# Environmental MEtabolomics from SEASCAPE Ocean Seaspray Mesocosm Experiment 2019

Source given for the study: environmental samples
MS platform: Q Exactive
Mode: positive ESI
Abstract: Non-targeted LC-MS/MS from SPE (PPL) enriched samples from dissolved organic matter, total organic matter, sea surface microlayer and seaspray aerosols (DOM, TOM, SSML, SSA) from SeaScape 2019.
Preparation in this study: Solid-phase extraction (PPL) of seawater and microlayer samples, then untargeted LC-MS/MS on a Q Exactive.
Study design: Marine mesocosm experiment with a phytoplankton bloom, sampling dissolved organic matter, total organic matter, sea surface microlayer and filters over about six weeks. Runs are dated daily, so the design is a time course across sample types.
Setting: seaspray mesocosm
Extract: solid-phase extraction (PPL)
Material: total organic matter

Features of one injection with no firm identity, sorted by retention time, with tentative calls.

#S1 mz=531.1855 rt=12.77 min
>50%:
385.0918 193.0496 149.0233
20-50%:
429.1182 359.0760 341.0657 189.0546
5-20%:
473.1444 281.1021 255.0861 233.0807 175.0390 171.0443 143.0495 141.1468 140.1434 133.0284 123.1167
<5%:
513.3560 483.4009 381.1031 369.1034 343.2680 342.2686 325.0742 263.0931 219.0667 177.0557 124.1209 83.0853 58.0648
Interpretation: Best ion formula, uncertain: C27H31O11+. Confidence 0.64.
Peak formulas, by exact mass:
m/z 473.1444 C24H25O10+ (C3H6O lost)
m/z 429.1182 C22H21O9+
m/z 385.0918 C20H17O8+
m/z 359.0760 C18H15O8+
m/z 341.0657 C18H13O7+
m/z 281.1021 C14H17O6+
m/z 255.0861 C12H15O6+
m/z 233.0807 C13H13O4+
m/z 193.0496 C10H9O4+
m/z 189.0546 C11H9O3+
m/z 175.0390 C10H7O3+
m/z 171.0443 C11H7O2+
m/z 149.0233 C8H5O3+
m/z 143.0495 C10H7O+
m/z 133.0284 C8H5O2+
m/z 123.1167 C9H15+
m/z 83.0853 C6H11+

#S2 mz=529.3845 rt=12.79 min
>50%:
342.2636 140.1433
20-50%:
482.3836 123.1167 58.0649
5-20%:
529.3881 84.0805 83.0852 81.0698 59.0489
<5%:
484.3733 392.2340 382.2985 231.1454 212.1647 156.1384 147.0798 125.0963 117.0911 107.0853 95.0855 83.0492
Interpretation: C28H53N2O7+; most likely C28H52N2O7 as [M+H]+. No structure assigned. Confidence 0.85.
Peak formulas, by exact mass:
m/z 529.3881 precursor
m/z 342.2636 C19H36NO4+
m/z 212.1647 C12H22NO2+
m/z 140.1433 C9H18N+
m/z 123.1167 C9H15+
m/z 117.0911 C6H13O2+
m/z 84.0805 C5H10N+
m/z 83.0852 C6H11+
m/z 81.0698 C6H9+
m/z 59.0489 C3H7O+
m/z 58.0649 C3H8N+

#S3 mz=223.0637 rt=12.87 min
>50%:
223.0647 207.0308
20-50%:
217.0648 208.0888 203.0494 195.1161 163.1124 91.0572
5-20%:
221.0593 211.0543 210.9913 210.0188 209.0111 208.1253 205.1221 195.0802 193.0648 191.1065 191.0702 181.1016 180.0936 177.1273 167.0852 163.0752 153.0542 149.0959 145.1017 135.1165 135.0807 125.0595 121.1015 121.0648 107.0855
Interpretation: Small ions: 135.0807 C9H11O+, 121.0648 C8H9O+, 107.0855 C8H11+. Formula: undetermined. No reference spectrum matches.

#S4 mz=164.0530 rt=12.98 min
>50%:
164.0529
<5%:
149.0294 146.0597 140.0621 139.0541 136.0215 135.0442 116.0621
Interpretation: Best ion formula, uncertain: C9H10NS+. This spectrum alone may not be enough to confirm it.

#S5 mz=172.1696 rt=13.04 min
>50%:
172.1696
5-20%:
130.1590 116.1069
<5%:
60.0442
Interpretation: [M+H]+ of C10H21NO, probably N,N-Dibutylacetamide, CCCCN(CCCC)C(C)=O. Confidence 0.71.
Candidates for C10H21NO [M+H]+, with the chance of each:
0.71 N,N-Dibutylacetamide, CCCCN(CCCC)C(C)=O
0.29 something else
Peak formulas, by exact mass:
m/z 172.1696 precursor
m/z 130.1590 C8H20N+ (C2H2O lost)
m/z 116.1069 C6H14NO+ (*N(CCCC)C(C)=O)
m/z 60.0442 C2H6NO+

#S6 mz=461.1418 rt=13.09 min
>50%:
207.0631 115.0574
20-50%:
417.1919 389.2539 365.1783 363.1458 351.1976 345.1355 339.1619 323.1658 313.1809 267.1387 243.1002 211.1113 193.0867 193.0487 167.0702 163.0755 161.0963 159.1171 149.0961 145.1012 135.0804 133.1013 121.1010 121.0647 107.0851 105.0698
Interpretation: Small ions: 167.0702 C9H11O3+, 159.1171 C12H15+, 149.0961 C10H13O+, 145.1012 C11H13+, 135.0804 C9H11O+, 133.1013 C10H13+, 121.1010 C9H13+, 121.0647 C8H9O+, 107.0851 C8H11+, 105.0698 C8H9+. Formula: undetermined. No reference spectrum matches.

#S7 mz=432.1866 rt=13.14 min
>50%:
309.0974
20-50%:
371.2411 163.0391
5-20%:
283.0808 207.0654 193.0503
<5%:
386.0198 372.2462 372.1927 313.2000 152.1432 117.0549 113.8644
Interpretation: C19H30NO10+; most likely C19H26O10 as [M+NH4]+. No structure assigned.

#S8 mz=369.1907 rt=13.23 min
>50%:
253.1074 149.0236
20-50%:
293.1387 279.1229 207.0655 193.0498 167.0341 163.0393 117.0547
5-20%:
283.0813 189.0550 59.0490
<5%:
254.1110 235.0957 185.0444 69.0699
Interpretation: C19H29O7+; most likely C19H28O7 as [M+H]+. No structure assigned. Confidence 0.77.
Peak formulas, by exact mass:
m/z 293.1387 C16H21O5+ (C3H8O2 lost)
m/z 283.0813 C13H15O7+ (C6H14 lost)
m/z 279.1229 C15H19O5+ (C4H10O2 lost)
m/z 253.1074 C13H17O5+
m/z 235.0957 C13H15O4+
m/z 207.0655 C11H11O4+
m/z 193.0498 C10H9O4+
m/z 189.0550 C11H9O3+
m/z 167.0341 C8H7O4+
m/z 163.0393 C9H7O3+
m/z 149.0236 C8H5O3+
m/z 117.0547 C5H9O3+
m/z 59.0490 C3H7O+

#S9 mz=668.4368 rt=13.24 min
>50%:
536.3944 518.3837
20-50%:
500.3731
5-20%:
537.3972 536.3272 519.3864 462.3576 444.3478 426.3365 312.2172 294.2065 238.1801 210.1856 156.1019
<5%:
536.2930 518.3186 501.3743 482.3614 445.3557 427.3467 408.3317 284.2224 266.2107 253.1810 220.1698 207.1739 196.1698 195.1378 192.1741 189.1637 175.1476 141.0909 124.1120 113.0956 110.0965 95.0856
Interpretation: Best ion formula, uncertain: C36H62NO10+. Confidence 0.75.
Peak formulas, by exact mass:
m/z 536.3944 C31H54NO6+
m/z 518.3837 C31H52NO5+
m/z 500.3731 C31H50NO4+
m/z 462.3576 C28H48NO4+
m/z 444.3478 C28H46NO3+
m/z 426.3365 C28H44NO2+
m/z 312.2172 C17H30NO4+
m/z 294.2065 C17H28NO3+
m/z 266.2107 C16H28NO2+
m/z 238.1801 C14H24NO2+
m/z 210.1856 C13H24NO+
m/z 156.1019 C8H14NO2+

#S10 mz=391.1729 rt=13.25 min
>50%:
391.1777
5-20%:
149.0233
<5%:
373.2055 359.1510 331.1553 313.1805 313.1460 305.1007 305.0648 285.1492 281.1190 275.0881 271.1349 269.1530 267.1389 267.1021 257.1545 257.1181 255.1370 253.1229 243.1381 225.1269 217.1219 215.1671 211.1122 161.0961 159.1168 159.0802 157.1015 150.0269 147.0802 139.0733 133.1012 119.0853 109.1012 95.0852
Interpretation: Small ions: 159.1168 C12H15+, 159.0802 C11H11O+, 157.1015 C12H13+, 133.1012 C10H13+, 119.0853 C9H11+, 109.1012 C8H13+, 95.0852 C7H11+. Formula: undetermined. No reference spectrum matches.

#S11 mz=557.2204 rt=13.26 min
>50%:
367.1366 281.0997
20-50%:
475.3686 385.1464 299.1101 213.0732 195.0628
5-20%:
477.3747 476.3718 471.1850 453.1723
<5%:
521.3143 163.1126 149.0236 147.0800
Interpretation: [M+Na]+ of C24H38O13, probably CC(O)CC(=O)OC(C)CC(=O)OC(C)CC(=O)OC(C)CC(=O)OC(C)CC(=O)OC(C)CC(=O)O. Confidence 0.79.
Candidates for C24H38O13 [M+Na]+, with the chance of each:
0.79 CC(O)CC(=O)OC(C)CC(=O)OC(C)CC(=O)OC(C)CC(=O)OC(C)CC(=O)OC(C)CC(=O)O
0.21 something else
Peak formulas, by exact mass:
m/z 453.1723 C20H30NaO10+
m/z 385.1464 C16H26NaO9+
m/z 367.1366 C16H24NaO8+
m/z 299.1101 C12H20NaO7+
m/z 281.0997 C12H18NaO6+
m/z 213.0732 C8H14NaO5+
m/z 195.0628 C8H12NaO4+

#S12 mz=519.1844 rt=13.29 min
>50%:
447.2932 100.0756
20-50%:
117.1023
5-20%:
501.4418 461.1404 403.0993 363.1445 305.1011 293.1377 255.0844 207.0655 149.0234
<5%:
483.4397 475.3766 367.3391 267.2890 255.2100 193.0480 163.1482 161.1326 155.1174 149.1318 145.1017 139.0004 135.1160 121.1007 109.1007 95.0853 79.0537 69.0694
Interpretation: Ion formula C24H32NaO11+; adduct and structure open. A better scan would help confirm this.

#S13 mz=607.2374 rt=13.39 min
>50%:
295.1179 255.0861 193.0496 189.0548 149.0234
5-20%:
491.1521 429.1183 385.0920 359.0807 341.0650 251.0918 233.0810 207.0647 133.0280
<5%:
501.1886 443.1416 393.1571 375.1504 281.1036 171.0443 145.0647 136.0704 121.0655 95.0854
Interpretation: Best ion formula, uncertain: C28H40NaO13+. A better scan would help confirm this. Confidence 0.70.
Peak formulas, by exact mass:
m/z 491.1521 C22H28NaO11+
m/z 295.1179 C15H19O6+
m/z 255.0861 C12H15O6+
m/z 251.0918 C13H15O5+
m/z 233.0810 C13H13O4+
m/z 207.0647 C11H11O4+
m/z 193.0496 C10H9O4+
m/z 189.0548 C11H9O3+
m/z 149.0234 C8H5O3+
m/z 133.0280 C8H5O2+

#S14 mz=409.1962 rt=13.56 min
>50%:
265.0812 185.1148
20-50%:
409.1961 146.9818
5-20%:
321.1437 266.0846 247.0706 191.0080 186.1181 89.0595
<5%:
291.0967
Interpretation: Tentatively bis[2-(2-butoxyethoxy)ethyl] hydrogen phosphate, CCCCOCCOCCOP(=O)(O)OCCOCCOCCCC (C16H35O8P, [M+Na]+). Confidence 0.69.
Candidates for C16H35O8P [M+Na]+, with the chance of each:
0.69 bis[2-(2-butoxyethoxy)ethyl] hydrogen phosphate, CCCCOCCOCCOP(=O)(O)OCCOCCOCCCC
0.31 something else
Peak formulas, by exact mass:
m/z 409.1961 precursor
m/z 321.1437 C12H27NaO6P+ (C4H8O2 lost)
m/z 265.0812 C8H19NaO6P+
m/z 247.0706 C8H17NaO5P+
m/z 191.0080 C4H9NaO5P+
m/z 185.1148 C8H18NaO3+
m/z 146.9818 C2H5NaO4P+
m/z 89.0595 C4H9O2+

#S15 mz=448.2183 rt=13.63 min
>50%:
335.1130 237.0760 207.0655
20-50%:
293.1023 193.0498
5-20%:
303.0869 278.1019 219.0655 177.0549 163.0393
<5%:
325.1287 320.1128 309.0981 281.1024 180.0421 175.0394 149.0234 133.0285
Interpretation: Best ion formula, uncertain: C20H34NO10+. Confidence 0.53.
Peak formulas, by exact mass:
m/z 335.1130 C17H19O7+
m/z 237.0760 C12H13O5+
m/z 219.0655 C12H11O4+
m/z 207.0655 C11H11O4+
m/z 193.0498 C10H9O4+
m/z 177.0549 C10H9O3+
m/z 163.0393 C9H7O3+
m/z 149.0234 C8H5O3+

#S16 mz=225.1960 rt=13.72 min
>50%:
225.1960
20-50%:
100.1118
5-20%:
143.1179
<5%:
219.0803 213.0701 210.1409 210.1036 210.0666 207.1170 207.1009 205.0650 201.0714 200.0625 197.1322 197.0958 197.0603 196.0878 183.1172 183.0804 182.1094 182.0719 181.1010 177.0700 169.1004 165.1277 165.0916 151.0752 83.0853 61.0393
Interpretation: [M+H]+ of C13H24N2O, probably Dicyclohexylurea, O=C(NC1CCCCC1)NC1CCCCC1. Confidence 0.84.
Candidates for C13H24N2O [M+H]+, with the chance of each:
0.84 Dicyclohexylurea, O=C(NC1CCCCC1)NC1CCCCC1
0.16 something else
Peak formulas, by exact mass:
m/z 225.1960 precursor
m/z 143.1179 C7H15N2O+ (*NC(=O)NC1CCCCC1)
m/z 100.1118 C6H14N+ (*NC1CCCCC1)
m/z 83.0853 C6H11+ (*C1CCCCC1)
